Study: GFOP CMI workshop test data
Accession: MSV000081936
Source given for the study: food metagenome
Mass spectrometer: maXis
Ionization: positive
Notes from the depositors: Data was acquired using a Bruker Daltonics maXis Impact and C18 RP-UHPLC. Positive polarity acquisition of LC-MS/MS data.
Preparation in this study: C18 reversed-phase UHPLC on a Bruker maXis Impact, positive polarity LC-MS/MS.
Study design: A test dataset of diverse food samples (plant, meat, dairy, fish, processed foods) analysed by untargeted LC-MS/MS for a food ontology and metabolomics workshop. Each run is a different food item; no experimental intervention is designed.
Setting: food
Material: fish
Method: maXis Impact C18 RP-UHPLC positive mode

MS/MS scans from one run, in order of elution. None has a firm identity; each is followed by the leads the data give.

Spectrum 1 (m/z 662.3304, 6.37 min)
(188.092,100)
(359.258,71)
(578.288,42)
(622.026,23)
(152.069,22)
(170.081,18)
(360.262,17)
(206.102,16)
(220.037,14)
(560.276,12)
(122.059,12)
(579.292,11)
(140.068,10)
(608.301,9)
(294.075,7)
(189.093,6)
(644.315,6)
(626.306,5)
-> Tentative composition C31H53NO12P+. Estimated probability 0.67.
Annotated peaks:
  578.288 C30H45NO8P+ loss of CH8O4
  560.276 C30H43NO7P+ loss of CH10O5
  359.258 C23H35O3+
  294.075 C10H17NO7P+
  220.037 C7H11NO5P+
  206.102 C8H16NO5+
  188.092 C8H14NO4+
  170.081 C8H12NO3+
Structure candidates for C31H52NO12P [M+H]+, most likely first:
  11% CCC=CCC=CCC=CCC=CCC=CCCCC(=O)OCC(O)COP(=O)(O)OCCNCC1(O)OCC(O)C(O)C1O (in silico)
  5% CCC=CCC=CCC=CCC=CCC=CCCCC(=O)OC(CO)COP(=O)(O)OCCNCC1(O)OCC(O)C(O)C1O (in silico)
  84% none of these

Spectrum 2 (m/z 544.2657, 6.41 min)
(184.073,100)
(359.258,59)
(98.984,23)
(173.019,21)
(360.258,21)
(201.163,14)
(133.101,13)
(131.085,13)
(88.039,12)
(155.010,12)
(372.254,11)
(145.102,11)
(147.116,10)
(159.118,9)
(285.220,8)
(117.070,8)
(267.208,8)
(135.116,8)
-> A weak lead: LPS 20:5, C26H42NO9P, [M+H]+. Estimated probability 0.68.
Annotated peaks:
  372.254 C23H34NO3+ loss of C3H9O6P
  359.258 C23H35O3+ loss of C3H8NO6P
  267.208 C13H32O3P+
  201.163 C15H21+
  145.102 C11H13+
  133.101 C10H13+
  131.085 C10H11+
  117.070 C9H9+
  98.984 H4O4P+
  88.039 C3H6NO2+

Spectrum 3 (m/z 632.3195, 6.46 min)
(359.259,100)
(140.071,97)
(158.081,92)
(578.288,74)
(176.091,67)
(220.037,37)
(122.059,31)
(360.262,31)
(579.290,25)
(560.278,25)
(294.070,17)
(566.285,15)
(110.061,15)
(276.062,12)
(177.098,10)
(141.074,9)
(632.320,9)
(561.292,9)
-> Losses from the precursor: 3 H2O to 578.288. Low-mass fragments fit 158.081 C7H12NO3+, 140.071 C7H10NO2+.

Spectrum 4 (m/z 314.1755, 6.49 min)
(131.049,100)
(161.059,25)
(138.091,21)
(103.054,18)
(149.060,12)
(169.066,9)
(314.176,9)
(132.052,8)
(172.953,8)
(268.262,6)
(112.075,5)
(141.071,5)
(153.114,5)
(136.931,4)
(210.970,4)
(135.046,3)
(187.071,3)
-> Ion formula C19H24NO3+; adduct and structure open. Likely class: Benzodioxoles. This scan alone may not settle the call. Estimated probability 0.93.
Annotated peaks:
  314.176 C19H24NO3+ (precursor)
  169.066 C12H9O+ loss of C7H15NO2
  149.060 C9H9O2+ loss of C10H15NO
  138.091 C8H12NO+ loss of C11H12O2
  131.049 C9H7O+ loss of C10H17NO2
  112.075 C6H10NO+
  103.054 C8H7+

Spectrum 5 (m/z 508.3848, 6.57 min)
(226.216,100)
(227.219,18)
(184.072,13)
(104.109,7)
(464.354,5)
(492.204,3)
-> Formula candidates: C26H54NO8+ 0.22.

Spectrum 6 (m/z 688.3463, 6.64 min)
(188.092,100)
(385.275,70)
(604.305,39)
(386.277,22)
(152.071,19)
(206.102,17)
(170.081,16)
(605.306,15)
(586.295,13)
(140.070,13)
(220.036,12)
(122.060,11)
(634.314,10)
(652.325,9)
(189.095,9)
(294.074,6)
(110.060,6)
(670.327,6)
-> Tentatively CCC=CCC=CCC=CCC=CCC=CCC=CCCC(=O)OC(CO)COP(=O)(O)OCCNCC1(O)OCC(O)C(O)C1O or a related isomer (C33H54NO12P, [M+H]+). Estimated probability 0.51.
Annotated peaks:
  652.325 C33H51NO10P+ loss of 2 H2O
  634.314 C33H49NO9P+ loss of 3 H2O
  604.305 C32H47NO8P+ loss of CH8O4
  586.295 C32H45NO7P+ loss of CH10O5
  385.275 C25H37O3+
  294.074 C10H17NO7P+
  220.036 C7H11NO5P+
  206.102 C8H16NO5+
  188.092 C8H14NO4+
  170.081 C8H12NO3+
  152.071 C8H10NO2+
  140.070 C7H10NO2+
  122.060 C7H8NO+
  110.060 C6H8NO+
Structure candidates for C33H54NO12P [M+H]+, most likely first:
  37% CCC=CCC=CCC=CCC=CCC=CCC=CCCC(=O)OC(CO)COP(=O)(O)OCCNCC1(O)OCC(O)C(O)C1O
  33% CCC=CCC=CCC=CCC=CCC=CCC=CCCC(=O)OCC(O)COP(=O)(O)OCCNCC1(O)OCC(O)C(O)C1O
  30% none of these

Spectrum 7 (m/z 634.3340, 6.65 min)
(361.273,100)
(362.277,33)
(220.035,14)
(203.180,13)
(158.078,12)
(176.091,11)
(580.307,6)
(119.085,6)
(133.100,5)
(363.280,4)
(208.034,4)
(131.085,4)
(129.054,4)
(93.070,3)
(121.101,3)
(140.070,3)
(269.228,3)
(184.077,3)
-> Tentative composition C30H53NO11P+. Estimated probability 0.54.
Annotated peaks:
  361.273 C23H37O3+
  203.180 C15H23+
  176.091 C7H14NO4+
  133.100 C10H13+
  119.085 C9H11+

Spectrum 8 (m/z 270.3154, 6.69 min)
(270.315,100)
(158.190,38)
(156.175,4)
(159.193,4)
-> [M]+ of C18H40N, probably Dimethyldioctylammonium, CCCCCCCC[N+](C)(C)CCCCCCCC. Likely class: Organonitrogen compounds. Estimated probability 0.83.
Annotated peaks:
  270.315 C18H40N+ (precursor)
  158.190 C10H24N+ loss of C8H16
  156.175 C10H22N+ loss of C8H18
Structure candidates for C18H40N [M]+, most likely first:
  83% Dimethyldioctylammonium, CCCCCCCC[N+](C)(C)CCCCCCCC
  17% none of these
